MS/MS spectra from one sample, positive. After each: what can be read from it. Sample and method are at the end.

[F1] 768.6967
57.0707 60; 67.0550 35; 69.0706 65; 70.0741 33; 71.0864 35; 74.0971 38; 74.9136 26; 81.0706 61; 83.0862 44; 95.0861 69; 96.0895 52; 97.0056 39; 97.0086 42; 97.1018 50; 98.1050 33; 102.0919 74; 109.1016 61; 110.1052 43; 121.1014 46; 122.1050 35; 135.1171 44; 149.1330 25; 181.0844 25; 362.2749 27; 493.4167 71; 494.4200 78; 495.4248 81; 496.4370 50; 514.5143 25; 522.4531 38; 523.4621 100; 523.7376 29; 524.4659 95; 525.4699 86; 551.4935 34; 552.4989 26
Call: Small ions: 149.1330 C11H17+, 135.1171 C10H15+, 121.1014 C9H13+, 109.1016 C8H13+, 102.0919 C5H12NO+, 97.1018 C7H13+, 95.0861 C7H11+, 83.0862 C6H11+, 81.0706 C6H9+, 74.0971 C4H12N+, 71.0864 C5H11+, 69.0706 C5H9+, 67.0550 C5H7+, 57.0707 C4H9+. RT = 1037 s Energy setting: 27.5.

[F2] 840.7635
67.0551 33 C5H7+; 69.0707 26 C5H9+; 71.0863 28 C5H11+; 79.0550 13 C6H7+; 81.0706 50 C6H9+; 83.0862 33 C6H11+; 85.1019 21 C6H13+; 91.0549 20 C7H7+; 93.0704 18 C7H9+; 95.0862 64 C7H11+; 97.1018 27 C7H13+; 105.0705 14 C8H9+; 107.0860 15 C8H11+; 109.1017 46 C8H13+; 111.1174 15 C8H15+; 117.0703 12 C9H9+; 119.0859 17 C9H11+; 121.1016 35 C9H13+; 123.1172 19 C9H15+; 131.0859 25 C10H11+; 133.1016 15 C10H13+; 135.1172 26 C10H15+; 137.1328 13 C10H17+; 145.1015 15 C11H13+; 159.1172 14 C12H15+; 201.1642 27 C15H21+; 237.2216 13 C16H29O+; 239.2373 11 C16H31O+; 267.2111 13 C20H27+; 283.2269 18 C17H31O3+; 285.2428 16 C17H33O3+; 311.2590 15 C19H35O3+; 313.2742 17 C19H37O3+; 521.4578 100; 549.4889 36; 551.5045 27 C35H67O4+
Call: Ion formula probably C51H102NO7+. This scan alone may not settle the call. The spectrum may be mixed. RT = 1036 s Energy setting: 27.5.

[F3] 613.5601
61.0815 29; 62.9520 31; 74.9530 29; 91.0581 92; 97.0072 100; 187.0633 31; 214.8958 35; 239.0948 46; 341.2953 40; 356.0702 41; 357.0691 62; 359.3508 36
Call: Composition C37H74NO5+; not identified further. The selected precursor is its M+1 isotope peak. RT = 719 s Energy setting: 27.5.

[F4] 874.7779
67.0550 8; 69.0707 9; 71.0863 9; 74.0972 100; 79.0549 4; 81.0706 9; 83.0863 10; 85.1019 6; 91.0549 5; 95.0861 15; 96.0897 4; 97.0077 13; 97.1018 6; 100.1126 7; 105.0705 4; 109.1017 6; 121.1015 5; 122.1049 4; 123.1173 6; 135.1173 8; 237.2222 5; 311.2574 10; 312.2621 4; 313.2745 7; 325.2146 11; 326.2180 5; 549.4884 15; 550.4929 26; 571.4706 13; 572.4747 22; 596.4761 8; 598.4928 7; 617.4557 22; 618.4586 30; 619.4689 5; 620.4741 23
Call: Ion formula probably C55H102NO6+. The selected precursor is its M+2 isotope peak. The spectrum may be mixed. RT = 1107 s Energy setting: 27.5.

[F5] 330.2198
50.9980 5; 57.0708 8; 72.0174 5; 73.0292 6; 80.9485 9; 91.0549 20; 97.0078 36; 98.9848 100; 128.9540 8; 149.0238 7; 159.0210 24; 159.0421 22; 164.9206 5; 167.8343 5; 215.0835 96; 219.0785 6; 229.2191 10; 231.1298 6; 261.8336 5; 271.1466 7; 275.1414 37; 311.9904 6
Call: Small ions: 91.0549 C7H7+, 73.0292 C3H5O2+, 57.0708 C4H9+. Often a marker: 91.0549 (benzyl or tropylium); isomers are possible. The spectrum may be mixed. RT = 534 s Energy setting: 27.5.

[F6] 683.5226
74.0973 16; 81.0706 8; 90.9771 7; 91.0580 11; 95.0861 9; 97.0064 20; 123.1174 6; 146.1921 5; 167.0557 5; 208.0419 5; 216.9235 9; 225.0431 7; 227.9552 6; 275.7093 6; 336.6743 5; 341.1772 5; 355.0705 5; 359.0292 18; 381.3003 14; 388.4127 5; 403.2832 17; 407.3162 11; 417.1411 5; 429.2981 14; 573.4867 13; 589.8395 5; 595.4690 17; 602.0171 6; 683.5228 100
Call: Composition C41H72NaO6+; not identified further. This ion alone may not settle the call. RT = 765 s Energy setting: 27.5.

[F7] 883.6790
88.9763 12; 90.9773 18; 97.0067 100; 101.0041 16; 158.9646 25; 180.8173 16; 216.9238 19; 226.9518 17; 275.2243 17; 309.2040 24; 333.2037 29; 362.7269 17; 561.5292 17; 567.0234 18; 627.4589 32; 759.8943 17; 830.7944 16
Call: Ion formula probably C53H96KO7+. This ion alone may not settle the call. Much of the strong signal is not assigned to this ion. RT = 932 s Energy setting: 27.5.

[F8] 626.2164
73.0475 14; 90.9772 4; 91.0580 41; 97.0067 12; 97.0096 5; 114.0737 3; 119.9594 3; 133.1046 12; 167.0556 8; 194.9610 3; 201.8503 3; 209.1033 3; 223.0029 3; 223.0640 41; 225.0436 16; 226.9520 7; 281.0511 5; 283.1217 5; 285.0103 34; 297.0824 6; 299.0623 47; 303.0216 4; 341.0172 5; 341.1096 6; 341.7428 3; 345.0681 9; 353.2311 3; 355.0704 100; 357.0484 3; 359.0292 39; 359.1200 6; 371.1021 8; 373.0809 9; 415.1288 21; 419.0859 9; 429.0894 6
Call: Likely siloxane background ion. RT = 489 s Energy setting: 27.5.

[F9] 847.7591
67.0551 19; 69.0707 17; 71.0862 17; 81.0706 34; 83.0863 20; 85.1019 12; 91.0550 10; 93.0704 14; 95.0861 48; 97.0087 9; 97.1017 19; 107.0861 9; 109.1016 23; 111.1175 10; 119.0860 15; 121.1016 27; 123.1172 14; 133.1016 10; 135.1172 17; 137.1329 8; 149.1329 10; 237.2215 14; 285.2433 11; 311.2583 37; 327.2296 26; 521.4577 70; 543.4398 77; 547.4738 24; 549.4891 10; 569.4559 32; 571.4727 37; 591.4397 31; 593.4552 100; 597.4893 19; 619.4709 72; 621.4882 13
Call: Ion formula probably C53H100NO6+. The selected precursor is its M+1 isotope peak. The spectrum may be mixed. RT = 1079 s Energy setting: 27.5.

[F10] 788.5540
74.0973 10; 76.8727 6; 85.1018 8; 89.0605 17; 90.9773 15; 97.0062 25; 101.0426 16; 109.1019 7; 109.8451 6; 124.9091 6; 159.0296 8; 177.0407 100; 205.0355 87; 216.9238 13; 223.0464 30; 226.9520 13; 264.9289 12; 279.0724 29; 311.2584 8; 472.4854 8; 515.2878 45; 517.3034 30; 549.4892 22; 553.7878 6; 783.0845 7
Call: Small ions: 109.1019 C8H13+, 89.0605 C4H9O2+, 85.1018 C6H13+, 74.0973 C4H12N+. Often a marker: 89.0605 (polyethylene glycol unit); isomers are possible. RT = 692 s Energy setting: 27.5.

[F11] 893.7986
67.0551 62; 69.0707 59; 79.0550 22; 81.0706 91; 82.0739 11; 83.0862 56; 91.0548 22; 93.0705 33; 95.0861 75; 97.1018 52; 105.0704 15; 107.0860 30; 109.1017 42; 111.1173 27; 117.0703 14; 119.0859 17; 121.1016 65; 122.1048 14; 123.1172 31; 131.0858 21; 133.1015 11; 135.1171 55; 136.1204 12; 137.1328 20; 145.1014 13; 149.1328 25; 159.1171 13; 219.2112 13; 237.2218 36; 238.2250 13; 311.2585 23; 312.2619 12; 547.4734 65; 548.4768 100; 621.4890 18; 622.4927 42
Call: Ion formula probably C55H106NO7+. The selected precursor is its M+1 isotope peak. The spectrum may be mixed. RT = 1048 s Energy setting: 27.5.

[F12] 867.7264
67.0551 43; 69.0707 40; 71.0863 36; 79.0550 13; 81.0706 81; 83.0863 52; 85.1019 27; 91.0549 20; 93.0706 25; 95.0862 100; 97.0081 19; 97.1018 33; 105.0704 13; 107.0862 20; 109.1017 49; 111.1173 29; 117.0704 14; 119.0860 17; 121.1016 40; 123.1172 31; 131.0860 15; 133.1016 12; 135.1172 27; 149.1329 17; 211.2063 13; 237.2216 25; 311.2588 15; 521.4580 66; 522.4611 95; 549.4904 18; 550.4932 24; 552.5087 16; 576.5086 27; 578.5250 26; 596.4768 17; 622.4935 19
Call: Ion formula probably C55H96NO6+. RT = 1052 s Energy setting: 27.5.

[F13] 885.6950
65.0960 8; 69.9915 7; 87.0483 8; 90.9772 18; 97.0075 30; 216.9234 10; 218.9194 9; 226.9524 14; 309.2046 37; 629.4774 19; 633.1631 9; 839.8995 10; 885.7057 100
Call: Composition C53H98KO7+; not identified further. This ion alone may not settle the call. RT = 1010 s Energy setting: 27.5.

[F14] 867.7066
67.0551 19 C5H7+; 69.0707 20 C5H9+; 71.0863 16 C5H11+; 81.0706 37 C6H9+; 83.0863 31 C6H11+; 85.1019 13 C6H13+; 93.0705 6 C7H9+; 95.0861 43 C7H11+; 97.0068 9; 97.1018 23 C7H13+; 107.0859 7 C8H11+; 109.1017 25 C8H13+; 110.1051 6; 111.1173 12 C8H15+; 121.1016 25 C9H13+; 123.1172 15 C9H15+; 135.1171 21 C10H15+; 137.1328 10 C10H17+; 149.1329 11 C11H17+; 219.2110 6 C16H27+; 237.2217 13 C16H29O+; 239.2372 6 C16H31O+; 265.2530 8 C18H33O+; 291.1934 7 C16H28NaO3+; 311.2583 6; 319.2249 32 C18H32NaO3+; 520.4439 8; 549.4890 52; 550.4925 86; 575.5046 38; 576.5081 82; 577.5202 35; 578.5236 69; 611.4658 28 C37H64NaO5+; 613.4816 13 C37H66NaO5+; 867.7062 100 C53H96NaO7+ (precursor)
Call: Composition C53H96NaO7+; not identified further. Class: Glycerolipids. This scan alone may not settle the call. The spectrum may be mixed. RT = 1015 s Energy setting: 27.5.

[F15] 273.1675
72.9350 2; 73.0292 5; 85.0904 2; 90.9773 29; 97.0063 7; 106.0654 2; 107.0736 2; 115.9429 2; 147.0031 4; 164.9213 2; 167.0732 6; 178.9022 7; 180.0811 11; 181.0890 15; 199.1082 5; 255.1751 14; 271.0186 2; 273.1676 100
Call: Composition C12H26NaO5+; not identified further. This ion alone may not settle the call. The spectrum may be mixed. RT = 317 s Energy setting: 27.5.

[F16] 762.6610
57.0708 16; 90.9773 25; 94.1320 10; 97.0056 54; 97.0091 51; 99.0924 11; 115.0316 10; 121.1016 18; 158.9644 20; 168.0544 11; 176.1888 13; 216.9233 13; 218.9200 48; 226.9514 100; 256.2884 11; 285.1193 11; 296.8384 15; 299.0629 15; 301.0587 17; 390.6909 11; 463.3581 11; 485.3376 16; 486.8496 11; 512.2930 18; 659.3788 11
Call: Small ions: 121.1016 C9H13+, 99.0924 C5H11N2+, 57.0708 C4H9+. RT = 898 s Energy setting: 27.5.

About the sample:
Organism or sample type: Homo sapiens
Acquired on: Thermo Q Exactive Orbitrap
Preparation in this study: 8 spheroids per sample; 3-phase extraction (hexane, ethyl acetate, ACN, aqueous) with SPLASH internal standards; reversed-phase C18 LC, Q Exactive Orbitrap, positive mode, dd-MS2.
Time: day 12
Method: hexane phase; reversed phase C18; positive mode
Treatment: adipogenic differentiation cocktail
Material: Adipocyte spheroids
Extract: hexane phase
Strain: TERT-hWA
Project: Time-resolved lipidomics analysis of TERT-hWA adipocytes upon differentiation
Accession: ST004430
